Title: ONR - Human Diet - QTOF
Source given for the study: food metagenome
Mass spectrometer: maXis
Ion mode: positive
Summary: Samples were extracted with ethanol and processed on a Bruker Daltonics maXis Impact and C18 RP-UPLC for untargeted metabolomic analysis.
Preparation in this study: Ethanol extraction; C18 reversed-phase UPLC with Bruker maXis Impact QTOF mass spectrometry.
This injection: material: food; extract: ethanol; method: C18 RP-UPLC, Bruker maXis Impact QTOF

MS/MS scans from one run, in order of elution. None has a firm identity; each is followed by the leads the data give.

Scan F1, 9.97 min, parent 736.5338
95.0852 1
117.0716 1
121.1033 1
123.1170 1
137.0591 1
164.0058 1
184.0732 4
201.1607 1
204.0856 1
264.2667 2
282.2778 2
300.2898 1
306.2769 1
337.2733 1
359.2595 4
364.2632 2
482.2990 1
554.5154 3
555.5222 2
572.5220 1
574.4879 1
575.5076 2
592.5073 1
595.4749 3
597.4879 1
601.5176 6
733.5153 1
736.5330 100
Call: Low-mass fragments fit 123.1170 C9H15+, 95.0852 C7H11+.

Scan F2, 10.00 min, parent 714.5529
95.0853 1
121.1018 2
135.1162 2
233.2271 4
245.2268 4 C18H29+
246.2310 2
250.2531 7 C17H32N+
251.2597 2
262.2528 100 C18H32N+
263.2563 19
264.2637 2
272.2567 7
280.2641 11 C18H34NO+
281.2673 3
337.2720 2
504.4760 6 C33H62NO2+
505.4794 3
516.4781 22 C34H62NO2+
517.4824 7
518.4907 6 C34H64NO2+
519.4987 2
534.4871 16 C34H64NO3+
535.4901 6
571.4731 6 C37H63O4+
575.5048 11
576.5085 3
696.5415 7 C40H74NO8+
697.5399 3
Call: A weak lead: HexCer 34:2;O3, C40H75NO9, [M+H]+. Confidence 0.52.

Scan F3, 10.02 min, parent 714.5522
121.1000 1
133.1004 1
135.1166 1
233.2256 4
245.2267 4 C18H29+
250.2532 9 C17H32N+
251.2583 2
254.2482 1
262.2530 100 C18H32N+
263.2563 20
264.2625 2
272.2592 5
273.2628 1
280.2644 11
281.2690 3
504.4772 4 C33H62NO2+
505.4807 2
516.4776 17 C34H62NO2+
517.4818 8
518.4909 5 C34H64NO2+
519.4997 2
534.4880 13 C34H64NO3+
535.4910 5
536.4973 1
575.5041 4
576.5066 1
696.5412 5 C40H74NO8+
697.5443 2
Call: A weak lead: HexCer 34:2;O3, C40H75NO9, [M+H]+. Confidence 0.53.

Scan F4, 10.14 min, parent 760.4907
120.9658 35
121.1010 5 C9H13+
145.9973 5 C2H6NNaO3P+
161.1326 5 C12H17+
164.0084 100 C2H8NNaO4P+
165.0105 5
184.0728 89
264.2674 5 C18H34N+
437.2108 5
439.2215 5 C21H37NaO6P+
455.2169 5
597.4875 42 C39H65O4+
598.4909 18
601.5198 53 C39H69O4+
602.5231 28
616.5056 5
617.5139 5 C39H69O5+
619.4702 85
620.4747 40
621.4842 29
622.4872 9
623.4967 5
637.4741 5
717.4460 36 C39H67NaO8P+
718.4534 20 C39H68NaO8P+•
719.4534 6
740.5593 5
760.4879 71 C41H72NNaO8P+ (precursor)
Call: Best ion formula, uncertain: C41H72NNaO8P+. Likely class: Glycerophospholipids. Confidence 0.86.

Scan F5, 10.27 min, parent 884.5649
95.0848 5 C7H11+
97.1016 5 C7H13+
109.1016 6 C8H13+
119.0845 5 C9H11+
122.0598 6 C7H8NO+
135.1168 7 C10H15+
152.0712 9 C8H10NO2+
188.0909 23 C8H14NO4+
206.1031 6
220.0355 18 C11H8O5+•
268.0577 7 C8H15NO7P+
279.2676 55 C19H35O+
280.2719 10
283.0193 9
304.0761 6
359.2583 20 C23H35O3+
360.2687 5 C26H34N+
560.2784 16
561.2854 7
581.4941 100
582.4987 42
583.4986 14
599.5014 5 C39H67O4+
800.5192 11 C46H75NO8P+
801.5203 5
848.5479 6
866.5469 7
884.5594 9 C47H83NO12P+ (precursor)
Call: Likely formula C47H82NO12P ([M+H]+, ion C47H83NO12P+). Confidence 0.78.
Chance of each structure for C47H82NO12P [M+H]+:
- CCC=CCC=CCC=CCC=CCC=CCCCC(=O)OC(COC=CCCCCCCCCCCCCCC)COP(=O)(O)OCCNCC1(O)OCC(O)C(O)C1O (in silico) 0.17
- something else 0.83

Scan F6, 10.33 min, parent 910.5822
95.0864 6
109.1003 7 C8H13+
119.0853 10 C9H11+
122.0598 7 C7H8NO+
131.0844 7 C10H11+
133.1006 9 C10H13+
135.1168 11 C10H15+
161.1308 7
175.1461 7
188.0910 28 C8H14NO4+
203.1801 11 C15H23+
206.0187 6
220.0373 9 C7H11NO5P+
290.0366 18
303.2694 10
308.0541 7 C17H10NO5+
326.0607 28
361.2730 21 C23H37O3+
562.2895 12 C27H47O10P+•
563.2990 7 C27H48O10P+
607.5080 100 C41H67O3+
608.5103 43
609.5186 15 C34H74O6P+
701.4586 8 C34H70O12P+
826.5444 9
907.5568 12
908.5636 7
910.5796 11 C49H85NO12P+ (precursor)
Call: Best ion formula, uncertain: C49H85NO12P+. This scan alone may not settle the call. Confidence 0.67.
Chance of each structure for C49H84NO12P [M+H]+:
- CCC=CCC=CCC=CCC=CCC=CCC=CCCC(=O)OC(COC=CCCCCCCCCCCCCCC)COP(=O)(O)OCCNCC1(O)OCC(O)C(O)C1O 0.36
- something else 0.64

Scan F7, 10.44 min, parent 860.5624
81.0708 7
109.1013 10 C8H13+
121.0993 16
135.1176 9
149.1314 7 C11H17+
152.0691 11
170.0791 7
184.0737 20 C5H15NO4P+
188.0908 23 C8H14NO4+
206.1033 9
220.0349 21
259.2075 7
261.2548 9
279.2689 57
280.2708 19
304.0767 8
335.2552 18
336.2637 6
516.3115 10
536.2721 8
555.4839 11
557.4924 100 C37H65O3+
558.4996 40 C33H69NO3P+
559.5095 14 C37H67O3+
599.5013 10 C39H67O4+
777.5319 7
824.5409 7 C45H79NO10P+
825.5397 7
Call: Best ion formula, uncertain: C45H83NO12P+. Confidence 0.66.
Chance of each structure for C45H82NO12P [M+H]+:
- CCC=CCC=CCC=CCCCCCCCC(=O)OC(COC=CCCCCCCCCCCCCCC)COP(=O)(O)OCCNCC1(O)OCC(O)C(O)C1O (in silico) 0.20
- something else 0.80

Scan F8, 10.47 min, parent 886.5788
95.0855 8 C7H11+
109.1009 8 C8H13+
123.1158 6 C9H15+
152.0699 6 C8H10NO2+
159.1174 5 C12H15+
181.0841 8
184.0741 15
188.0905 18 C8H14NO4+
206.1008 5
220.0353 18
279.2705 7
286.0706 5 C15H12NO5+
303.2648 5
304.0748 5
326.0607 15
327.0648 8
337.2746 11
538.2856 7
581.4957 15
583.5086 100 C39H67O3+
584.5136 39
585.5200 21
587.5087 6
599.5068 6
600.5051 5
802.5276 10
883.5956 6
886.5723 9 C47H85NO12P+ (precursor)
Call: Best ion formula, uncertain: C47H85NO12P+. This scan alone may not settle the call. Confidence 0.69.
Chance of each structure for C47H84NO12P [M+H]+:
- CCCCCC=CCC=CCC=CCC=CCCCC(=O)OC(COC=CCCCCCCCCCCCCCC)COP(=O)(O)OCCNCC1(O)OCC(O)C(O)C1O 0.41
- something else 0.59

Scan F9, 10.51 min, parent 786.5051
119.0853 3
120.9660 10
124.9996 2
164.0075 29 C2H8NNaO4P+
184.0729 100
185.0771 6
201.1648 2
337.2711 4 C19H38NaO3+
341.3033 9 C21H41O3+
342.3059 4
361.2759 5
362.2776 3
601.5165 2
623.5052 7
624.5103 4
625.5179 10
626.5233 6
645.4849 34
646.4884 19
647.4976 7 C41H68NaO4+
648.5005 2
663.4923 2
743.4626 19 C41H69NaO8P+
744.4643 9
745.4706 2
783.5617 2
784.4801 2
786.5051 31 C43H74NNaO8P+ (precursor)
Call: The ion is C43H74NNaO8P+. Likely class: Glycerophospholipids. Confidence 0.98.

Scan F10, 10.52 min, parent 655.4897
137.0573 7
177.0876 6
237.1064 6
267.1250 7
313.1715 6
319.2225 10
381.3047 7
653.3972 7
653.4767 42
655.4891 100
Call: Best ion formula, uncertain: C39H68NaO6+. This scan alone may not settle the call.

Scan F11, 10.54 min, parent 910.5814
81.0698 5 C6H9+
95.0855 9 C7H11+
97.0648 7 C6H9O+
107.0859 8 C8H11+
109.1011 7 C8H13+
121.1008 12 C9H13+
131.0861 6 C10H11+
135.1156 6 C10H15+
145.1013 5 C11H13+
152.0695 7 C8H10NO2+
188.0910 38 C8H14NO4+
206.1019 11 C8H16NO5+
220.0364 24 C7H11NO5P+
261.2573 8 C19H33+
268.0576 7 C8H15NO7P+
279.2678 60 C19H35O+
280.2736 18
304.0765 6
385.2738 28 C25H37O3+
386.2784 8
586.2908 23 C29H47O10P+•
587.2943 8
607.5086 100 C41H67O3+
608.5112 50
609.5151 15
826.5417 16
827.5393 7 C45H80O11P+
910.5731 8 C49H85NO12P+ (precursor)
Call: Tentatively CCC=CCC=CCC=CCC=CCC=CCC=CCCC(=O)OC(COC=CCCCCCCCCCCCCCC)COP(=O)(O)OCCNCC1(O)OCC(O)C(O)C1O or a related isomer (C49H84NO12P, [M+H]+). Confidence 0.59.
Chance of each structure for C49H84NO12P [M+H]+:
- CCC=CCC=CCC=CCC=CCC=CCC=CCCC(=O)OC(COC=CCCCCCCCCCCCCCC)COP(=O)(O)OCCNCC1(O)OCC(O)C(O)C1O 0.59
- something else 0.41

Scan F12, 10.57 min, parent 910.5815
91.0546 6 C7H7+
93.0700 6 C7H9+
95.0852 6 C7H11+
97.0645 6 C6H9O+
107.0859 9 C8H11+
109.1018 6 C8H13+
121.1016 9 C9H13+
122.0602 6 C7H8NO+
135.1167 8 C10H15+
152.0700 7 C8H10NO2+
188.0916 30 C8H14NO4+
206.1029 9 C8H16NO5+
220.0367 23 C7H11NO5P+
261.2580 6 C19H33+
268.0583 5 C8H15NO7P+
279.2681 69 C19H35O+
280.2711 13
286.0694 5
304.0773 9
385.2751 29 C28H35N+•
586.2927 21
587.2964 8
607.5093 100 C41H67O3+
608.5135 42
609.5163 11
826.5388 14 C48H77NO8P+
827.5425 8 C45H80O11P+
910.5782 10 C49H85NO12P+ (precursor)
Call: Tentatively CCC=CCC=CCC=CCC=CCC=CCC=CCCC(=O)OC(COC=CCCCCCCCCCCCCCC)COP(=O)(O)OCCNCC1(O)OCC(O)C(O)C1O or a related isomer (C49H84NO12P, [M+H]+). Confidence 0.59.
Chance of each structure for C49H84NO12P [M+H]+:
- CCC=CCC=CCC=CCC=CCC=CCC=CCCC(=O)OC(COC=CCCCCCCCCCCCCCC)COP(=O)(O)OCCNCC1(O)OCC(O)C(O)C1O 0.59
- something else 0.41

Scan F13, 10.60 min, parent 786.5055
117.0691 3
120.9651 11
121.0982 3
131.0854 5 C10H11+
163.1477 3
164.0084 31 C2H8NNaO4P+
184.0733 100
185.0762 10
201.1635 3
243.2082 4
337.2738 5 C21H37O3+
341.3057 20 C21H41O3+
361.2732 5 C23H37O3+
623.5040 7 C41H67O4+
625.5174 16
626.5252 6
643.4739 3
645.4874 36 C39H68NO4P+•
646.4841 14
647.4949 5
649.5148 11 C41H70NaO4+
650.5205 7
743.4651 14
744.4597 5
783.1851 87
783.5837 5
784.1855 47
786.5068 20 C43H74NNaO8P+ (precursor)
Call: Best ion formula, uncertain: C43H74NNaO8P+. Likely class: Glycerophospholipids. Confidence 0.76.

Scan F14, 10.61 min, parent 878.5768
95.0839 1
109.1006 1
121.1012 1
123.1178 2
170.0816 2
184.0771 2
188.0918 11 C8H14NO4+
189.0919 1
206.1035 5
220.0367 7 C7H11NO5P+
239.2367 4 C16H31O+
240.2411 1
250.0475 3
263.2412 2
279.2695 1
286.0669 2
304.0783 3
573.4872 2
575.5023 100 C37H67O4+
576.5074 49
577.5137 9
578.5109 1
607.5135 2
794.5299 4
795.5393 2
860.5624 3
861.5812 1
878.5857 3
Call: Tentatively CCCCCC=CCC=CCCCCCCCC(=O)OC(COC(=O)CCCCCCCCCCCCCCC)COP(=O)(O)OCCNCC1(O)OCC(O)C(O)C1O or a related isomer (C45H84NO13P, [M+H]+). Likely class: Glycerophospholipids. Confidence 0.60.
Chance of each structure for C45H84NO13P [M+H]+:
- CCCCCC=CCC=CCCCCCCCC(=O)OC(COC(=O)CCCCCCCCCCCCCCC)COP(=O)(O)OCCNCC1(O)OCC(O)C(O)C1O 0.60
- something else 0.40

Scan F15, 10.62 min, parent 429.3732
109.1008 3
137.0952 7 C9H13O+
139.0741 3
149.0958 11 C10H13O+
161.0968 3
163.1111 14 C11H15O+
164.1126 3
165.0907 100 C10H13O2+
166.0942 9
173.0970 2
173.1326 3
175.1116 7 C12H15O+
177.0908 17 C11H13O2+
177.1267 4 C12H17O+
179.1073 3
187.1098 5
189.1261 3
191.1062 19 C12H15O2+
192.1086 3
201.1266 4
204.1133 3
205.1217 14 C13H17O2+
219.1374 9 C14H19O2+
233.1530 5 C15H21O2+
247.1670 3
303.2300 3
401.3404 3
429.3713 19 C29H49O2+ (precursor)
Call: Likely formula C29H48O2 ([M+H]+, ion C29H49O2+). Likely class: Prenol lipids. Confidence 0.72.
Chance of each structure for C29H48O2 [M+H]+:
- C=C(C)CCCC(C)CCCC(C)CCCC1(C)CCc2c(C)c(O)c(C)c(C)c2O1 0.30
- C=C(C)C(CCC(C)CCCC(C)C)CCC1(C)CCc2c(C)c(O)c(C)c(C)c2O1 0.03
- something else 0.67

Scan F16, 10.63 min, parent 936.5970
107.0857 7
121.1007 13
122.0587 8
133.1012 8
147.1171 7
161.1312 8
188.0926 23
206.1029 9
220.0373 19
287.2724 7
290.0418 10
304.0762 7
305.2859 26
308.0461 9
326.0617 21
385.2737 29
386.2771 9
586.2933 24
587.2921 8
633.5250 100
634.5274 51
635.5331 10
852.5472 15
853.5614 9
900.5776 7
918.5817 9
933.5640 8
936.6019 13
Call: Low-mass fragments fit 147.1171 C11H15+, 133.1012 C10H13+, 121.1007 C9H13+, 107.0857 C8H11+.

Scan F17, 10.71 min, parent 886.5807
81.0706 5 C6H9+
97.1016 5 C7H13+
119.0857 7 C9H11+
121.1002 7 C9H13+
135.1161 8 C10H15+
170.0805 8 C8H12NO3+
188.0907 42 C8H14NO4+
189.0943 7
203.1767 11
206.1016 10 C8H16NO5+
220.0375 13 C7H11NO5P+
264.2682 15 C18H34N+
279.2677 61 C19H35O+
280.2718 17
286.0692 8 C8H17NO8P+
304.0804 6 C15H14NO6+
361.2737 21 C23H37O3+
362.2763 9
548.5378 6 C36H70NO2+
551.2855 5
562.2928 19
563.2999 6
583.5088 100 C39H67O3+
584.5116 54
585.5218 9 C39H69O3+
802.5379 13 C46H77NO8P+
868.5748 10
886.5847 8 C47H85NO12P+ (precursor)
Call: Tentatively CCCCCC=CCC=CCC=CCC=CCCCC(=O)OC(COC=CCCCCCCCCCCCCCC)COP(=O)(O)OCCNCC1(O)OCC(O)C(O)C1O or a related isomer (C47H84NO12P, [M+H]+). Likely class: Glycerophospholipids. Confidence 0.66.
Chance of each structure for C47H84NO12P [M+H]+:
- CCCCCC=CCC=CCC=CCC=CCCCC(=O)OC(COC=CCCCCCCCCCCCCCC)COP(=O)(O)OCCNCC1(O)OCC(O)C(O)C1O 0.66
- something else 0.34

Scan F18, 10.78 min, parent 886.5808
95.0851 7 C7H11+
97.0651 5 C6H9O+
109.1012 7 C8H13+
119.0850 5 C9H11+
121.1011 7 C9H13+
135.1152 8
149.1317 4 C11H17+
188.0909 26 C8H14NO4+
203.1802 10
206.0992 7
220.0355 15 C11H8O5+•
279.2682 57 C19H35O+
280.2726 13
286.0666 4
304.0766 6
361.2746 25
362.2756 7
516.3057 5
562.2921 20
563.2956 6
583.5087 100 C39H67O3+
584.5115 42
585.5151 11
802.5386 12 C46H77NO8P+
803.5376 9
850.5608 4 C47H81NO10P+
868.5659 6 C47H83NO11P+
886.5770 7 C47H85NO12P+ (precursor)
Call: Tentatively CCCCCC=CCC=CCC=CCC=CCCCC(=O)OC(COC=CCCCCCCCCCCCCCC)COP(=O)(O)OCCNCC1(O)OCC(O)C(O)C1O or a related isomer (C47H84NO12P, [M+H]+). Likely class: Glycerophospholipids. Confidence 0.68.
Chance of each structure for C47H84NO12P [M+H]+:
- CCCCCC=CCC=CCC=CCC=CCCCC(=O)OC(COC=CCCCCCCCCCCCCCC)COP(=O)(O)OCCNCC1(O)OCC(O)C(O)C1O 0.68
- something else 0.32

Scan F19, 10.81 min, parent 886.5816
95.0855 7 C7H11+
97.0650 6 C6H9O+
107.0858 5 C8H11+
109.1009 6 C8H13+
121.1007 8 C9H13+
122.0596 5 C7H8NO+
133.1014 6 C10H13+
135.1162 7 C10H15+
152.0698 8 C8H10NO2+
188.0914 31 C8H14NO4+
203.1785 11 C15H23+
206.1018 8 C8H16NO5+
220.0368 17 C7H11NO5P+
261.2575 8 C19H33+
268.0581 7 C8H15NO7P+
269.2255 5 C20H29+
279.2685 69 C19H35O+
280.2721 15
304.0801 7 C15H14NO6+
361.2729 29 C23H37O3+
562.2950 22
563.2971 7
583.5079 100 C39H67O3+
584.5102 44
585.5154 8
802.5385 13 C46H77NO8P+
803.5468 9
886.5776 7 C47H85NO12P+ (precursor)
Call: Tentatively CCCCCC=CCC=CCC=CCC=CCCCC(=O)OC(COC=CCCCCCCCCCCCCCC)COP(=O)(O)OCCNCC1(O)OCC(O)C(O)C1O or a related isomer (C47H84NO12P, [M+H]+). Likely class: Glycerophospholipids. Confidence 0.68.
Chance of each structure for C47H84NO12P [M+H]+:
- CCCCCC=CCC=CCC=CCC=CCCCC(=O)OC(COC=CCCCCCCCCCCCCCC)COP(=O)(O)OCCNCC1(O)OCC(O)C(O)C1O 0.68
- something else 0.32
